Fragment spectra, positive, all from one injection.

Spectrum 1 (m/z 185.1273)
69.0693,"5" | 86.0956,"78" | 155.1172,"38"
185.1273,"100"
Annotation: Likely formula C9H16N2O2 ([M+H]+, ion C9H17N2O2+). Likely class: Carboxylic acids and derivatives. Eluted at 2.4 min.
Peaks:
- 69.0693 C5H9+
- 86.0956 C5H12N+ (loss of C4H5NO2)
- 155.1172 C8H15N2O+ (loss of CH2O)
- 185.1273 precursor
Ranked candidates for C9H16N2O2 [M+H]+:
- 23% 3-methyl-6-(2-methylpropyl)piperazine-2,5-dione, CC(C)CC1NC(=O)C(C)NC1=O
- 3% 3-butyl-6-methylpiperazine-2,5-dione, CCCCC1NC(=O)C(C)NC1=O
- 74% none of these

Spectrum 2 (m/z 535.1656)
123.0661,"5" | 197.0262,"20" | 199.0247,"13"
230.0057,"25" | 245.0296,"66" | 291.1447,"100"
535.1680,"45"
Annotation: Ion formula probably C24H31N4O6S2+. This ion alone may not settle the call. Eluted at 7.5 min.
Peaks:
- 197.0262 C9H9O3S+
- 535.1680 precursor

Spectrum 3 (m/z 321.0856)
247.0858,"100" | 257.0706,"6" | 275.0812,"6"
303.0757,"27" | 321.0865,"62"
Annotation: Likely formula C18H12N2O4 ([M+H]+, ion C18H13N2O4+). Eluted at 7.5 min.
Peaks:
- 247.0858 C16H11N2O+ (loss of C2H2O3)
- 257.0706 C17H9N2O+ (loss of CH2O2 + H2O)
- 275.0812 C17H11N2O2+ (loss of CH2O2)
- 303.0757 C18H11N2O3+ (loss of H2O)
- 321.0865 precursor

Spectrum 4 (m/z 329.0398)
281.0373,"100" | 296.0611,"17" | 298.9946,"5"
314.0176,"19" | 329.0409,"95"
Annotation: Ion formula probably C16H13N2O2S2+. Eluted at 6.2 min.
Peaks:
- 281.0373 C15H9N2O2S+ (loss of CH4S)
- 329.0409 precursor

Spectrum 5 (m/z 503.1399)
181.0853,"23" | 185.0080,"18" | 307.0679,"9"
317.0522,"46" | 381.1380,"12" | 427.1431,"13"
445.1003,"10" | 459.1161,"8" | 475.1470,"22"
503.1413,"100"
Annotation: Likely formula C23H26N4O5S2 ([M+H]+, ion C23H27N4O5S2+). Eluted at 6.8 min.
Peaks:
- 181.0853 C10H13O3+
- 185.0080 C8H9OS2+
- 445.1003 C20H21N4O4S2+ (loss of C3H6O)
- 459.1161 C21H23N4O4S2+ (loss of C2H4O)
- 475.1470 C22H27N4O4S2+ (loss of CO)
- 503.1413 precursor

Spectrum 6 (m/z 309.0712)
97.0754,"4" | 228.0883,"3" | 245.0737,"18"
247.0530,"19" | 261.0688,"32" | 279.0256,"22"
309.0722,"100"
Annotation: Formula candidates: C13H13N2O7+ (100% of fragment height); C14H17N2O2S2+ (100% of fragment height). If right, neutral C13H12N2O7, [M+H]+. Assuming C13H13N2O7+: fragments: 279.0256 C11H7N2O7+, 97.0754 C5H9N2+. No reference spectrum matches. Eluted at 6.3 min.

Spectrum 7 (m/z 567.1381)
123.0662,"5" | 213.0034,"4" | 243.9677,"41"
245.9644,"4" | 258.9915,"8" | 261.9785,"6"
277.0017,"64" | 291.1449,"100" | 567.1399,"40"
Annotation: Formula candidates: C25H27O15+ (98% of fragment height). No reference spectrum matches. Eluted at 6.8 min.

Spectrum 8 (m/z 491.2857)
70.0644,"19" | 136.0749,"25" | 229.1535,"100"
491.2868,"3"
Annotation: Tentatively tyrosyl-l-valyl-l-prolyl-l-leucine, CC(C)CC(NC(=O)C1CCCN1C(=O)C(NC(=O)C(N)Cc1ccc(O)cc1)C(C)C)C(=O)O or a related isomer (C25H38N4O6, [M+H]+). Eluted at 4.9 min.
Peaks:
- 70.0644 C4H8N+
- 136.0749 C8H10NO+
- 229.1535 C11H21N2O3+
- 491.2868 precursor
Ranked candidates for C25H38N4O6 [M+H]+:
- 27% tyrosyl-l-valyl-l-prolyl-l-leucine, CC(C)CC(NC(=O)C1CCCN1C(=O)C(NC(=O)C(N)Cc1ccc(O)cc1)C(C)C)C(=O)O
- 4% CCC(C)C(NC(=O)C1CCCN1C(=O)C(NC(=O)C(N)Cc1ccc(O)cc1)C(C)C)C(=O)O (in silico)
- 69% none of these

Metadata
Organism: Burkholderia cenocepacia
Acquired on: impact II
Medium: LB
Extract: ethyl acetate liquid-liquid
Dose: 30 uM
Time: 24 h
Strain: C5424
Data set: Burkholderia trimethoprim SCFM2vsLB
Accession: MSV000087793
